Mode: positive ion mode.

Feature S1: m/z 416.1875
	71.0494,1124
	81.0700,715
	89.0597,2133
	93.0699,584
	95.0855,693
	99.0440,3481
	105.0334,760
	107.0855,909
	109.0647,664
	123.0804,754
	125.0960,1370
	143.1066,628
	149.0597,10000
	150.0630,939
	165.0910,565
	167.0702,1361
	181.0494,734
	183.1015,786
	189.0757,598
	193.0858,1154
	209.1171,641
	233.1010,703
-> By mass alone: 107.0855 C8H11+, 95.0855 C7H11+, 93.0699 C7H9+, 89.0597 C4H9O2+, 81.0700 C6H9+, 71.0494 C4H7O+. Possible markers: 89.0597 (polyethylene glycol unit). Observed at 2.9 min.

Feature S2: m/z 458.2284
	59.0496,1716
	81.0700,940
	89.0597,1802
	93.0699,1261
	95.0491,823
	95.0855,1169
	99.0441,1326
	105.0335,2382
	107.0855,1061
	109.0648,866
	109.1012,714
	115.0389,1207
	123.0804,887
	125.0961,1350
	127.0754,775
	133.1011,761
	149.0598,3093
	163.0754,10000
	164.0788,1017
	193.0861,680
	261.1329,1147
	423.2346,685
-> By mass alone: 133.1011 C10H13+, 115.0389 C5H7O3+, 109.1012 C8H13+, 107.0855 C8H11+, 95.0855 C7H11+, 93.0699 C7H9+, 89.0597 C4H9O2+, 81.0700 C6H9+, 59.0496 C3H7O+. Possible markers: 89.0597 (polyethylene glycol unit). Tentative formulas, best first: C24H32N3O6+, score 0.38. Observed at 3.5 min.

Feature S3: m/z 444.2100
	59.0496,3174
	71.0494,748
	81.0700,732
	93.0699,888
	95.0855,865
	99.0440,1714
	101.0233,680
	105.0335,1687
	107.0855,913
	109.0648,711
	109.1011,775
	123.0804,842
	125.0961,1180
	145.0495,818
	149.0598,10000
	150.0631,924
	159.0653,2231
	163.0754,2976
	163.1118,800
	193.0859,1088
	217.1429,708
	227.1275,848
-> By mass alone: 109.1011 C8H13+, 107.0855 C8H11+, 101.0233 C4H5O3+, 95.0855 C7H11+, 93.0699 C7H9+, 81.0700 C6H9+, 71.0494 C4H7O+, 59.0496 C3H7O+. Observed at 3.2 min.

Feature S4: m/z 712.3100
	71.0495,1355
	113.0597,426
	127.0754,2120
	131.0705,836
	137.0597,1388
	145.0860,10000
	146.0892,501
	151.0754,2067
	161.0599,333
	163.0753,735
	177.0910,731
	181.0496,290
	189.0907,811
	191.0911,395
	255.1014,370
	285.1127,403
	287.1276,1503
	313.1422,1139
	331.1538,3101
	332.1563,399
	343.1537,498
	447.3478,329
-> By mass alone: 131.0705 C6H11O3+, 71.0495 C4H7O+. Tentative formulas, best first: C41H46NO10+, score 0.12. Observed at 2.7 min.

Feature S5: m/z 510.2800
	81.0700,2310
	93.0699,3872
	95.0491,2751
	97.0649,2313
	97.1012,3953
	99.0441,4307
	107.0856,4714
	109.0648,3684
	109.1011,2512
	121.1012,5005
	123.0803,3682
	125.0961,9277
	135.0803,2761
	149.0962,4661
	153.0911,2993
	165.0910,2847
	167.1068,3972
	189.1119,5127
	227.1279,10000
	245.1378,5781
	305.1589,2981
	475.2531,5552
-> By mass alone: 109.1011 C8H13+, 107.0856 C8H11+, 97.1012 C7H13+, 93.0699 C7H9+, 81.0700 C6H9+. Tentative formulas, best first: C23H45NO9P+, score 0.11; C25H40N3O8+, score 0.10. Observed at 2.8 min.

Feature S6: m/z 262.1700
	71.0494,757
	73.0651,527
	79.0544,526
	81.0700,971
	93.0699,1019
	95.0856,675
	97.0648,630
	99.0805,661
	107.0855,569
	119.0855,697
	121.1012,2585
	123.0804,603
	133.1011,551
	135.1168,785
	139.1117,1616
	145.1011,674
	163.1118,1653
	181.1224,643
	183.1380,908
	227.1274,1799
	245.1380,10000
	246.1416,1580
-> By mass alone: 95.0856 C7H11+, 81.0700 C6H9+, 73.0651 C4H9O+, 71.0494 C4H7O+. Observed at 2.4 min.

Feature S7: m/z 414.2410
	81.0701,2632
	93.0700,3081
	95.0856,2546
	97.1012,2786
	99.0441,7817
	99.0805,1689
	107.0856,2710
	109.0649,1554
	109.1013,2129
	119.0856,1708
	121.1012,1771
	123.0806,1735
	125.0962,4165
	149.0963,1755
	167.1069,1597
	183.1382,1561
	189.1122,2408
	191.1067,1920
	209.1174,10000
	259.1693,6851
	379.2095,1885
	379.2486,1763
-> By mass alone: 119.0856 C9H11+, 109.1013 C8H13+, 107.0856 C8H11+, 97.1012 C7H13+, 95.0856 C7H11+, 93.0700 C7H9+, 81.0701 C6H9+. Tentative formulas, best first: C20H36N3O4S+, score 0.17. Observed at 3.5 min.

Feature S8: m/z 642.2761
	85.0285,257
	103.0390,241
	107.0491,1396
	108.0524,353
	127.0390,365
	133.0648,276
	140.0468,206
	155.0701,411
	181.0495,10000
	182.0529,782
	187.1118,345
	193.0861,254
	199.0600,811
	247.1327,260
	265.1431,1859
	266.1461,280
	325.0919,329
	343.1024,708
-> [M+NH4]+ of C30H40O14; a weak lead is COc1cc(C(=O)OCC2OC(OC3CC4(C)COC(C)(C3)C4(O)C=CC(C)=CC(=O)O)C(O)C(O)C2O)cc(OC)c1O or something close to it. Estimated probability 0.55. Observed at 2.4 min.
Ranked candidates for C30H40O14 [M+NH4]+: 0.55 COc1cc(C(=O)OCC2OC(OC3CC4(C)COC(C)(C3)C4(O)C=CC(C)=CC(=O)O)C(O)C(O)C2O)cc(OC)c1O; 0.45 something else
Annotated peaks: 107.0491 C7H7O+; 155.0701 C8H11O3+; 181.0495 C9H9O4+; 199.0600 C9H11O5+; 265.1431 C15H21O4+; 343.1024 C15H19O9+

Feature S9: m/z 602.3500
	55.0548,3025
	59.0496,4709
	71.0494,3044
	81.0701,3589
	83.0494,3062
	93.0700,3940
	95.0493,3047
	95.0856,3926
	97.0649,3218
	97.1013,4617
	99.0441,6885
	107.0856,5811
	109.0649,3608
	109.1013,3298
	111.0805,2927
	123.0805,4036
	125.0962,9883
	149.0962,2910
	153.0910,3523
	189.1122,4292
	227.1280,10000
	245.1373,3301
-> By mass alone: 109.1013 C8H13+, 107.0856 C8H11+, 97.1013 C7H13+, 95.0856 C7H11+, 93.0700 C7H9+, 83.0494 C5H7O+, 81.0701 C6H9+, 71.0494 C4H7O+, 59.0496 C3H7O+, 55.0548 C4H7+. Tentative formulas, best first: C30H52NO11+, score 0.11; C34H52NO6S+, score 0.08. Observed at 3.5 min.

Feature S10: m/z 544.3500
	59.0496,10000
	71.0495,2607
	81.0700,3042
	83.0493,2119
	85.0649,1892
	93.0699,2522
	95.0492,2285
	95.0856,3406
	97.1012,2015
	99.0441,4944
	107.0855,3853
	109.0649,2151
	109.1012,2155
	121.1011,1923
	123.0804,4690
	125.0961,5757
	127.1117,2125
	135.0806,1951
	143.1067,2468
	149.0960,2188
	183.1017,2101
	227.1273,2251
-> Ion C28H50NO9+, likely [M+NH4]+ of C28H46O9; structure open. Estimated probability 0.81. Observed at 3.4 min.
Annotated peaks: 59.0496 C3H7O+; 71.0495 C4H7O+; 81.0700 C6H9+; 83.0493 C5H7O+; 85.0649 C5H9O+; 93.0699 C7H9+; 95.0492 C6H7O+; 95.0856 C7H11+; 97.1012 C7H13+; 99.0441 C5H7O2+; 107.0855 C8H11+; 109.0649 C7H9O+; 109.1012 C8H13+; 127.1117 C8H15O+; 143.1067 C8H15O2+; 149.0960 C10H13O+; 183.1017 C10H15O3+; 227.1273 C12H19O4+

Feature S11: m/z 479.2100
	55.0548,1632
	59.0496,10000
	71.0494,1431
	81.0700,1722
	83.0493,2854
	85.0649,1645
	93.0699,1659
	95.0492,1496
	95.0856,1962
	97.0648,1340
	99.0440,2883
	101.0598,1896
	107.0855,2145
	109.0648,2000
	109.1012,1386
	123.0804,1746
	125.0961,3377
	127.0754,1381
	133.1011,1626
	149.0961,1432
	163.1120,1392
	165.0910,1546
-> By mass alone: 133.1011 C10H13+, 109.1012 C8H13+, 107.0855 C8H11+, 95.0856 C7H11+, 93.0699 C7H9+, 81.0700 C6H9+, 71.0494 C4H7O+, 59.0496 C3H7O+, 55.0548 C4H7+. Tentative formulas, best first: C21H35O12+, score 0.38. Observed at 3.2 min.

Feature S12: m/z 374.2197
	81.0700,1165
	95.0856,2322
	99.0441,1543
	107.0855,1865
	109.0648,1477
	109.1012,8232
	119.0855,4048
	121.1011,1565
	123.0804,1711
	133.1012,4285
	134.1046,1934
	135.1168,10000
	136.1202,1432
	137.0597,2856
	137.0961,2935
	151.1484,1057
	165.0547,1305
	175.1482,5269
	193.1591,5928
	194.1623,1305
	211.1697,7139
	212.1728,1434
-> By mass alone: 151.1484 C11H19+, 135.1168 C10H15+, 133.1012 C10H13+, 119.0855 C9H11+, 109.1012 C8H13+, 107.0855 C8H11+, 95.0856 C7H11+, 81.0700 C6H9+. Observed at 2.2 min.

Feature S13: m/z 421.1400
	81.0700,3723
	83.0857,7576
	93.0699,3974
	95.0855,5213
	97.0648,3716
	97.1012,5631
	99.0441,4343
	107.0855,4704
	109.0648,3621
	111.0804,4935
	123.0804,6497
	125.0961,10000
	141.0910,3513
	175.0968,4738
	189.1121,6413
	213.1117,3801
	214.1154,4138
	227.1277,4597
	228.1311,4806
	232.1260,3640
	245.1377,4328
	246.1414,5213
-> By mass alone: 107.0855 C8H11+, 97.1012 C7H13+, 95.0855 C7H11+, 93.0699 C7H9+, 83.0857 C6H11+, 81.0700 C6H9+. Observed at 2.9 min.

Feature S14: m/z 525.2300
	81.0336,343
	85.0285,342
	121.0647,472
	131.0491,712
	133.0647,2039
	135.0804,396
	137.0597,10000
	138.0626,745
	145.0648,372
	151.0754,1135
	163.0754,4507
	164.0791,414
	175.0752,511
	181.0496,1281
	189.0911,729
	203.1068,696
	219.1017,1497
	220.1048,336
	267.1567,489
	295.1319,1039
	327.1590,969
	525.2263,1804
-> [M+H]+ of C26H36O11; a weak lead is Secoisolariciresinol monoglucoside, COc1cc(CC(CO)C(COC2OC(CO)C(O)C(O)C2O)Cc2ccc(O)c(OC)c2)ccc1O or something close to it. Class: Lignan glycosides. Estimated probability 0.51. Observed at 2.2 min.
Ranked candidates for C26H36O11 [M+H]+: 0.27 Secoisolariciresinol monoglucoside, COc1cc(CC(CO)C(COC2OC(CO)C(O)C(O)C2O)Cc2ccc(O)c(OC)c2)ccc1O; 0.73 something else
Annotated peaks: 121.0647 C8H9O+; 131.0491 C9H7O+; 133.0647 C9H9O+; 137.0597 C8H9O2+; 151.0754 C9H11O2+; 163.0754 C10H11O2+; 175.0752 C11H11O2+; 181.0496 C9H9O4+; 189.0911 C12H13O2+; 203.1068 C13H15O2+; 219.1017 C13H15O3+; 327.1590 C20H23O4+

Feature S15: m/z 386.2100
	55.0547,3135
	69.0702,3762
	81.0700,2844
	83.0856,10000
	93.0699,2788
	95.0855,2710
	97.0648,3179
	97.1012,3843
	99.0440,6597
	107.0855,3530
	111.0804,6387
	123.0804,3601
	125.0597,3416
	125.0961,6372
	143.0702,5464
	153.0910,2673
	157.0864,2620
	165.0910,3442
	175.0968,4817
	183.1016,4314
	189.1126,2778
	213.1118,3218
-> By mass alone: 157.0864 C8H13O3+, 107.0855 C8H11+, 97.1012 C7H13+, 95.0855 C7H11+, 93.0699 C7H9+, 83.0856 C6H11+, 81.0700 C6H9+, 69.0702 C5H9+, 55.0547 C4H7+. Tentative formulas, best first: C18H32N3O4S+, score 0.22. Observed at 2.7 min.

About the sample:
Source: Homo sapiens
Mass spectrometer: Q Exactive
Time: day 4
Material: arm skin swab
Extract: ethanol-water (9:1)
Method: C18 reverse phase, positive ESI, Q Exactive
